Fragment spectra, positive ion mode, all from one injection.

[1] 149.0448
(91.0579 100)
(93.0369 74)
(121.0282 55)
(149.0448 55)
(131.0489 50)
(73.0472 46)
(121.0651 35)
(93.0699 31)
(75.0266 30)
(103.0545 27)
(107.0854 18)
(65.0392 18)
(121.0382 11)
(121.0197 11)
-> No formula scored well. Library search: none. Retention 185 s.

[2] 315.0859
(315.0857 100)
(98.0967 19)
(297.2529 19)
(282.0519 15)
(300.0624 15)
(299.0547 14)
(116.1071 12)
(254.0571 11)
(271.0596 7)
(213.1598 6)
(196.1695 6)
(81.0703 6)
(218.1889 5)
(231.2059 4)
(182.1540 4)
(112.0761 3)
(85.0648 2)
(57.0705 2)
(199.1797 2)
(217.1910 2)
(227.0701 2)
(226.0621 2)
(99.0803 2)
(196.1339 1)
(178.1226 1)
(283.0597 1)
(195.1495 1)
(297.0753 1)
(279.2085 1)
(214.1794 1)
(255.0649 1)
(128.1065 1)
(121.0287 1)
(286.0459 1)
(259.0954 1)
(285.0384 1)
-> Likely formula C17H14O6 ([M+H]+, ion C17H15O6+). Retention 188 s.

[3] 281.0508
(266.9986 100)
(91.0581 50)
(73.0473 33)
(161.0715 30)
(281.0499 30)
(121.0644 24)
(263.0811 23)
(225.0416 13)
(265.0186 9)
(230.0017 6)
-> Reads as siloxane background ion. Estimated probability 0.95. Retention 181 s.

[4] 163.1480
(139.9821 100)
(107.0858 94) "C8H11+ loss of C4H8"
(163.1480 92) "C12H19+ precursor"
(81.0704 60) "C6H9+ loss of C6H10"
(95.0858 48) "C7H11+ loss of C5H8"
(116.9663 46)
(93.0702 43) "C7H9+ loss of C5H10"
(121.1012 42) "C9H13+ loss of C3H6"
(80.9455 33)
(79.0546 22) "C6H7+ loss of C6H12"
(105.0701 18) "C8H9+ loss of C4H10"
(69.0705 17) "C5H9+ loss of C7H10"
(135.1169 15) "C10H15+ loss of C2H4"
(83.0861 15) "C6H11+ loss of C6H8"
(121.0647 14)
(135.0438 13)
(98.9557 9)
(135.0799 9)
(107.0492 8)
(55.0549 8) "C4H7+"
(67.0548 8) "C5H7+ loss of C7H12"
(57.0704 7) "C4H9+"
(91.0542 7) "C7H7+ loss of C5H12"
(133.0280 7)
(145.0644 7)
(123.0800 4)
(117.0698 4)
-> The ion is C12H19+. Estimated probability 0.97. Retention 191 s.

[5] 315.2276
(98.0967 100) "C6H12N+"
(213.1596 97) "C11H21N2O2+"
(297.2531 67)
(112.0758 60) "C6H10NO+"
(116.1071 50) "C6H14NO+"
(178.1228 45)
(297.0764 35)
(122.0601 35) "C7H8NO+"
(195.1489 31) "C11H19N2O+"
(196.1336 31) "C11H18NO2+"
(57.0705 26) "C4H9+"
(182.1537 26) "C11H20NO+"
(282.0529 24)
(94.0656 22) "C6H8N+"
(279.2060 22) "C16H27N2O2+ loss of 2 H2O"
(85.0652 21) "C5H9O+"
(196.1693 17) "C12H22NO+"
(138.0547 17) "C7H8NO2+"
(231.2053 16)
(297.2173 16) "C16H29N2O3+ loss of H2O"
(111.0919 15) "C6H11N2+"
(95.0497 12) "C6H7O+"
(120.0447 12) "C7H6NO+"
(129.1028 12) "C6H13N2O+"
(81.0702 11) "C6H9+"
(99.0806 11) "C6H11O+"
(217.1913 11) "C11H25N2O2+ loss of C5H6O2"
(199.1802 9) "C11H23N2O+"
(269.0820 9)
(71.0860 8) "C5H11+"
(300.0613 8)
(67.0550 8) "C5H7+"
(251.0689 7)
(168.9929 6)
(238.9489 5)
(218.9673 5)
-> Likely formula C16H30N2O4 ([M+H]+, ion C16H31N2O4+). Estimated probability 0.89. Retention 181 s.
Possible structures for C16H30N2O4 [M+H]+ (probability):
- 44% CC(C)CC(=O)NCC1CCC(NC(=O)CC(C)C)C(O)O1
- 56% something else

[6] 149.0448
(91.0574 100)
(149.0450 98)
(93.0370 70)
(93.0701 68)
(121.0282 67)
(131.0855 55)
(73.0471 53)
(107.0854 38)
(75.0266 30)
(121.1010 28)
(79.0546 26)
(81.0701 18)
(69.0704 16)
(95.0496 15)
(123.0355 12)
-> Low-mass fragments fit 95.0496 C6H7O+, 79.0546 C6H7+. No formula scored well. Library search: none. Retention 190 s.

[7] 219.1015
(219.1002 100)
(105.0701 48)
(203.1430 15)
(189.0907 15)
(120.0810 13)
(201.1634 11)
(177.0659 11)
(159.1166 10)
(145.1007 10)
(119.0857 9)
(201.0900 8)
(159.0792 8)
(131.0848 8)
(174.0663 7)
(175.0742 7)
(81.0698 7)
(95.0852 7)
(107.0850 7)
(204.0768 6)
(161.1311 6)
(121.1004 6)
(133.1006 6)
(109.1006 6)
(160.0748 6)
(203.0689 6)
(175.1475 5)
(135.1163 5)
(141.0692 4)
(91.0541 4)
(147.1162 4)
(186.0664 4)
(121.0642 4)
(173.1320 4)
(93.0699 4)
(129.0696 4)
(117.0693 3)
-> Neutral losses: CH2O to 189.0907, C2H2O3 to 145.1007, C3H2O3 to 133.1006. Low-mass fragments fit 159.1166 C12H15+, 129.0696 C10H9+, 119.0857 C9H11+, 105.0701 C8H9+, 95.0852 C7H11+, 93.0699 C7H9+, 91.0541 C7H7+, 81.0698 C6H9+. No formula scored well. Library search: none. Retention 176 s.

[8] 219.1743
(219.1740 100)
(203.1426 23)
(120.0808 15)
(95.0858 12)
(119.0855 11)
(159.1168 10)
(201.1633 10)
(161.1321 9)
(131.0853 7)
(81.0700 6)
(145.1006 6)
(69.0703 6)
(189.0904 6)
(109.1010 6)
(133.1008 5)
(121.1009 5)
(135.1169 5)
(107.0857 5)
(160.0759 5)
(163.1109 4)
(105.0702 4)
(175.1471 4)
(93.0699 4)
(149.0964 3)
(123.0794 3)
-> Neutral losses: H2O to 201.1633, C4H8 to 163.1109. Low-mass fragments fit 161.1321 C12H17+, 159.1168 C12H15+, 149.0964 C10H13O+, 135.1169 C10H15+, 133.1008 C10H13+, 131.0853 C10H11+, 121.1009 C9H13+, 119.0855 C9H11+, 109.1010 C8H13+, 107.0857 C8H11+, 105.0702 C8H9+, 95.0858 C7H11+, 93.0699 C7H9+, 81.0700 C6H9+, 69.0703 C5H9+. No formula scored well. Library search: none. Retention 183 s.

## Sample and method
Organism: Streptomyces sp.
MS platform: Q Exactive HF
Title: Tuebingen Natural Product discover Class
